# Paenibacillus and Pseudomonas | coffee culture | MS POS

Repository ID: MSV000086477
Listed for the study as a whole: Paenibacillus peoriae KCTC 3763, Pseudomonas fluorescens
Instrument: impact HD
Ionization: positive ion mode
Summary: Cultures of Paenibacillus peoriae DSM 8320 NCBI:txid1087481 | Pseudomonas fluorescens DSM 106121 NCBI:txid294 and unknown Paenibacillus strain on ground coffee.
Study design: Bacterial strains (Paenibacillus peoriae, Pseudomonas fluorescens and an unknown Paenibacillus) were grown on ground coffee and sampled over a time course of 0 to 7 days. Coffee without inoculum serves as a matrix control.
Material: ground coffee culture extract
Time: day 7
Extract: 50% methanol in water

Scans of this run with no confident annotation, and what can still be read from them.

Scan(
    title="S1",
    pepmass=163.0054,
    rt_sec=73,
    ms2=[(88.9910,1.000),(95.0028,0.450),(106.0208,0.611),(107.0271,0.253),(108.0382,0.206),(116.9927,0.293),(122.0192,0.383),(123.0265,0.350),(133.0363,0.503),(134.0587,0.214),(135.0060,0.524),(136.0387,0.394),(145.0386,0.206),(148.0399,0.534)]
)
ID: Reads as metal adduct ion. Estimated probability 0.54.

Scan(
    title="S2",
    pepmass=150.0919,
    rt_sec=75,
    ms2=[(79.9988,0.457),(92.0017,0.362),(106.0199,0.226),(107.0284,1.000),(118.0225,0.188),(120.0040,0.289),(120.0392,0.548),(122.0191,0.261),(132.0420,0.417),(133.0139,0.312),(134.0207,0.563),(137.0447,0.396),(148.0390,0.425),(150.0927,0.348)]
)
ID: Tentative composition C9H12NO+. A better scan would help confirm this. Some main peaks are unassigned, so the spectrum may be mixed.

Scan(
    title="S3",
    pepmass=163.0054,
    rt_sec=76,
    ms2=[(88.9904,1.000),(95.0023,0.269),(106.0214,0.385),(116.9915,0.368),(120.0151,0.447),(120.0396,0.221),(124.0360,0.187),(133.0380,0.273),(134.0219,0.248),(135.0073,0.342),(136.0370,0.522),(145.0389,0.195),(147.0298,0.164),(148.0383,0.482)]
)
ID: Reads as metal adduct ion. Estimated probability 0.54.

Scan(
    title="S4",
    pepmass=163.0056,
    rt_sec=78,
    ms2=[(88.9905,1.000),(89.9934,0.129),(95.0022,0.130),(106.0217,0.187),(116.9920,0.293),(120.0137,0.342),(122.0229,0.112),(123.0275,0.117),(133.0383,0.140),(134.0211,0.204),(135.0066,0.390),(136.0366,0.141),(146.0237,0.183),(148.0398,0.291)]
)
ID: Reads as metal adduct ion. Estimated probability 0.54.

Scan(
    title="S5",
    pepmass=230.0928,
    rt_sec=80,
    ms2=[(94.0192,0.053),(107.0283,0.047),(120.0397,0.068),(122.0191,0.206),(134.0218,0.103),(144.0444,0.082,"C9H6NO+ (loss of C3H6N2O)"),(146.0608,0.050,"C9H8NO+ (loss of C3H4N2O)"),(172.0432,0.110),(186.0616,0.081),(200.0429,0.350),(215.0677,1.000,"C11H9N3O2+•"),(216.0711,0.115),(228.0773,0.098),(230.0933,0.742,"precursor")]
)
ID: Tentative composition C12H12N3O2+. Estimated probability 0.57.

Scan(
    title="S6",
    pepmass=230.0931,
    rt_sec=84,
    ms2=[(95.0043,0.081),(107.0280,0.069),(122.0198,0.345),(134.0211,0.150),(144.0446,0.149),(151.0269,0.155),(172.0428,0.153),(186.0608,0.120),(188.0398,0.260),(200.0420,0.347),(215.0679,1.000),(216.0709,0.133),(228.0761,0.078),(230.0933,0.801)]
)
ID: Tentative composition C12H12N3O2+.

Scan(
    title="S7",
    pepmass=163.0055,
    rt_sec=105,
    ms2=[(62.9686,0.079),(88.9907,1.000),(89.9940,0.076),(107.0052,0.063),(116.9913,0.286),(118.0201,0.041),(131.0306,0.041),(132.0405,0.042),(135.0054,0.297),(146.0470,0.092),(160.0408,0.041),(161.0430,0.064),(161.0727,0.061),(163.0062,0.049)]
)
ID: Reads as metal adduct ion. Estimated probability 0.52.

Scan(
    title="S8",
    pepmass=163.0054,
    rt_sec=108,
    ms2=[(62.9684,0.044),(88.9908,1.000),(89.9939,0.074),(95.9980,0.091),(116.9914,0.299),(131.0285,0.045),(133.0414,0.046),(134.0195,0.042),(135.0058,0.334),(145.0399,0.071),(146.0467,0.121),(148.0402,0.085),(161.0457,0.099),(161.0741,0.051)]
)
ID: Reads as metal adduct ion. Estimated probability 0.52.

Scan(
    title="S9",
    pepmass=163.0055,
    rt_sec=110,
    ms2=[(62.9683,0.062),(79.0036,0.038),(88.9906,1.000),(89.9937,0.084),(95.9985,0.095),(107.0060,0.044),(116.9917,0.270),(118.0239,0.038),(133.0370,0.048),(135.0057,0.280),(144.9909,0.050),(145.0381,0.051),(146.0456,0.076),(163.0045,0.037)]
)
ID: Reads as metal adduct ion. Estimated probability 0.52.

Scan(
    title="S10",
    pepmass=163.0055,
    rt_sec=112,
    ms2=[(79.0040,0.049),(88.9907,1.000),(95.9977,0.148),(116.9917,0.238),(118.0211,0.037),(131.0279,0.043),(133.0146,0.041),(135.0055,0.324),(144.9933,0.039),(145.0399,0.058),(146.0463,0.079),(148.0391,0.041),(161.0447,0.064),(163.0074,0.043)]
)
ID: Reads as metal adduct ion. Estimated probability 0.52.

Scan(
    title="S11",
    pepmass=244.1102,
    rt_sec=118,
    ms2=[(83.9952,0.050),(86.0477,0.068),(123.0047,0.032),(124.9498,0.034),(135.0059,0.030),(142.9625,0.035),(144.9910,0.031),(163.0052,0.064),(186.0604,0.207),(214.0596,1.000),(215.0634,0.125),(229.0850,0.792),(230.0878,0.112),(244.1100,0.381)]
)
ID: Ranked ion formulas (unconfirmed): C13H14N3O2+ (score 0.14, explains 47%).

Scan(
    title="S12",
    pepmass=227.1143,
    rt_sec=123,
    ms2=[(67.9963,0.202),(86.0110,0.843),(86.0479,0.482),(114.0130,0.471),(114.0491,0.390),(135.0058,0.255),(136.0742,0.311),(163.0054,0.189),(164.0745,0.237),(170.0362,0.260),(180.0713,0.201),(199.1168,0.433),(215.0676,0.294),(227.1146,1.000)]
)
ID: Not annotated.

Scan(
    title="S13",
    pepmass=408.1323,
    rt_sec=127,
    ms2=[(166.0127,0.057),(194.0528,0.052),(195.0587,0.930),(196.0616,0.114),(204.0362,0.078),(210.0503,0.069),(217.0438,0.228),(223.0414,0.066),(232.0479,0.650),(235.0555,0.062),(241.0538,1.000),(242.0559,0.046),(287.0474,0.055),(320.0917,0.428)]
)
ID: Not annotated.

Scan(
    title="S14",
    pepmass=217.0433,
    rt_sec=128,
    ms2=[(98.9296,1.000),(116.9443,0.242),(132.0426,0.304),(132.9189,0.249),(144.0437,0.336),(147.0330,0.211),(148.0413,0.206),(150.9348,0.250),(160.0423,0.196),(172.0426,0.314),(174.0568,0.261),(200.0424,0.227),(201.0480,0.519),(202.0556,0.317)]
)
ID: Reads as inorganic or metal-containing ion. A better scan would help confirm this. Estimated probability 0.76.

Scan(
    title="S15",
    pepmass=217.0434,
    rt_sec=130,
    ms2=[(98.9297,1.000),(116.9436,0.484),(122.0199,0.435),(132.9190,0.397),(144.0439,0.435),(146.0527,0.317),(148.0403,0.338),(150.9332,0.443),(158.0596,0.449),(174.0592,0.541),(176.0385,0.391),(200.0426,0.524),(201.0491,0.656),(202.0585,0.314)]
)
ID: Reads as inorganic or metal-containing ion. A better scan would help confirm this. Estimated probability 0.78.

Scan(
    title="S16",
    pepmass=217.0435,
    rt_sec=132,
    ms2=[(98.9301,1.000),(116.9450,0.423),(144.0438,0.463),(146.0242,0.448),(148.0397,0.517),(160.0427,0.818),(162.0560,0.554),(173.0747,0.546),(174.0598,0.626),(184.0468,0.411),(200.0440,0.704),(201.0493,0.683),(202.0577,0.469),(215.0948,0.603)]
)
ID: Reads as inorganic or metal-containing ion. A better scan would help confirm this. Estimated probability 0.77.

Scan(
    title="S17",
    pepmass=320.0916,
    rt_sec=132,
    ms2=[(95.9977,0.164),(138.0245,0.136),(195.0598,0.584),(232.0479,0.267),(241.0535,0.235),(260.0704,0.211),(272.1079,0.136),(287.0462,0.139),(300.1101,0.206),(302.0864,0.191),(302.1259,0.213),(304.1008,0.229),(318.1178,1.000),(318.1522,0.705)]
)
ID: Precursor loses C2H4O2 to 260.0704.

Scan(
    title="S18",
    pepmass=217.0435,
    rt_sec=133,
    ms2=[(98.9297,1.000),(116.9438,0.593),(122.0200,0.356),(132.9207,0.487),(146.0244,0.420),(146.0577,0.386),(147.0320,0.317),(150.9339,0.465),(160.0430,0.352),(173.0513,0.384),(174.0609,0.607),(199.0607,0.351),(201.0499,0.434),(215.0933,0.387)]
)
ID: Reads as inorganic or metal-containing ion. A better scan would help confirm this. Estimated probability 0.77.

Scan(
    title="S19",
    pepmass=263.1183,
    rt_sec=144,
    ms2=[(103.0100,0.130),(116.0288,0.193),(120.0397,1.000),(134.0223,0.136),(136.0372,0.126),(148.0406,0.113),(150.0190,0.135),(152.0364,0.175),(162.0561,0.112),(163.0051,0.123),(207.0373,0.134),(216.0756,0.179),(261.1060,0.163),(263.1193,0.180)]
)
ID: Ranked ion formulas (unconfirmed): C9H19N4O3S+ (score 0.13, explains 71%).

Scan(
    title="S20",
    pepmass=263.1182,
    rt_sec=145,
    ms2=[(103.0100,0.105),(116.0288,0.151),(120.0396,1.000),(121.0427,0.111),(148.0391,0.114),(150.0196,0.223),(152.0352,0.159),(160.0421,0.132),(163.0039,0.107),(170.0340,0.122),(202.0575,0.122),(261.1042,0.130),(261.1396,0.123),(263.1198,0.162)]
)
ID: Tentative composition C17H15N2O+. Some main peaks are unassigned, so the spectrum may be mixed.

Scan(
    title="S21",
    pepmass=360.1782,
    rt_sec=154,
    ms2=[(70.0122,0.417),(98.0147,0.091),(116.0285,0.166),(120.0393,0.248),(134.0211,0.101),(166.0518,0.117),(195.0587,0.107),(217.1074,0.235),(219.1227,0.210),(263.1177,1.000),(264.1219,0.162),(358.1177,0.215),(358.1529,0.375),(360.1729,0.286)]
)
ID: Reads as calcium adduct ion (CaC12H31N3O5Na+). Estimated probability 0.58.

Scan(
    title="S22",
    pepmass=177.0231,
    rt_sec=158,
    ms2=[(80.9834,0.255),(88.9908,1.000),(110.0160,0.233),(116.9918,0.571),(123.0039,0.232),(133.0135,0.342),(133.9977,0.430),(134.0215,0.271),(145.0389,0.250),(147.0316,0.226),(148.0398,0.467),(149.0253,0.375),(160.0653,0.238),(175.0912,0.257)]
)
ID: Reads as calcium adduct ion (CaC5H12NOCl+). Estimated probability 0.59.

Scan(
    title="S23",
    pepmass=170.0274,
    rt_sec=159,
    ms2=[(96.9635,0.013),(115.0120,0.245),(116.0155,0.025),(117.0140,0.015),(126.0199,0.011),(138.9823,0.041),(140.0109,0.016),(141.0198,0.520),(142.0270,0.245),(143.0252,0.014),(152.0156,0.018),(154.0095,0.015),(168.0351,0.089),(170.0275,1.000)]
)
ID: Reads as calcium adduct ion (CaC9H8N+). Estimated probability 0.57.

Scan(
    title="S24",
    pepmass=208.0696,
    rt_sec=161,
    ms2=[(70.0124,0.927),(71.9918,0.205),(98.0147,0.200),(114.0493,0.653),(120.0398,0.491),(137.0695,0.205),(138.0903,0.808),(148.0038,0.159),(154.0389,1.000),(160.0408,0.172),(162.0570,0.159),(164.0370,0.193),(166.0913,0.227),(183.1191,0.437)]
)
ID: No confident match or formula.

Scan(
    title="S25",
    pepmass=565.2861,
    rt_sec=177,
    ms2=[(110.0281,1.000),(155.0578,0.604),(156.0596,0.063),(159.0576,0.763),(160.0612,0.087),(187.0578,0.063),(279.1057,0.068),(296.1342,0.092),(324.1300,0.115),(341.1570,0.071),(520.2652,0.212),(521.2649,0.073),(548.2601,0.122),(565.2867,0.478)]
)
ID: Precursor loses NH3 to 548.2601, CH3NO to 520.2652. Ranked ion formulas (unconfirmed): C31H41N4O4S+ (score 0.33, explains 90%).

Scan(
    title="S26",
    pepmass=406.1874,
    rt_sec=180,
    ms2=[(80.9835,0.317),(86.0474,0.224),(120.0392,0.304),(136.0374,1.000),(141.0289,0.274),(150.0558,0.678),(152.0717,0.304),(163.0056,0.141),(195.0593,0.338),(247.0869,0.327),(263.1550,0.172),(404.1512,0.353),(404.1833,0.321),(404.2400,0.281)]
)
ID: By mass alone: 152.0717 C8H10NO2+, 141.0289 C5H5N2O3+.

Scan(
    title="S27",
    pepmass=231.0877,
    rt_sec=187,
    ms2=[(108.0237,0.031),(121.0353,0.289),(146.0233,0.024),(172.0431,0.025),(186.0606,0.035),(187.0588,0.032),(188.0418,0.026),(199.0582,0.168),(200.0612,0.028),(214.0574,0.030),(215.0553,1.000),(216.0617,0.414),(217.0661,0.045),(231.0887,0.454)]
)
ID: Ranked ion formulas (unconfirmed): C10H15O6+ (score 0.48, explains 38%).

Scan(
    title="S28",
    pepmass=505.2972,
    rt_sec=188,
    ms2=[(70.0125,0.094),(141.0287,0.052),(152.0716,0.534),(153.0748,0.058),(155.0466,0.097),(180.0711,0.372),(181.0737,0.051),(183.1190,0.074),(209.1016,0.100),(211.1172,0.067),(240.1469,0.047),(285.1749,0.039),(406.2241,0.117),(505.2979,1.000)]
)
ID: By mass alone: 152.0716 C8H10NO2+, 141.0287 C5H5N2O3+.

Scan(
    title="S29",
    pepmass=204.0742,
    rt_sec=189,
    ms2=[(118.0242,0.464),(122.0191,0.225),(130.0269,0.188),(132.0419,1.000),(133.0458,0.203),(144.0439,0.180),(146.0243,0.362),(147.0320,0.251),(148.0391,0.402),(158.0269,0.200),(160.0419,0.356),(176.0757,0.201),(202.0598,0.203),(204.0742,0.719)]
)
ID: Reads as calcium adduct ion (CaC7H18NOS+). Estimated probability 0.52.
